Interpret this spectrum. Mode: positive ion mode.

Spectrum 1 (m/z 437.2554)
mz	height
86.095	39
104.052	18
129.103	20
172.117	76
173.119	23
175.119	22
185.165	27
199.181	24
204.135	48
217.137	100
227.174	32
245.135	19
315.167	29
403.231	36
No annotation. Retention time: 180 s.

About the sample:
Organism or sample type: Acinonyx jubatus
Instrument: maXis
Project: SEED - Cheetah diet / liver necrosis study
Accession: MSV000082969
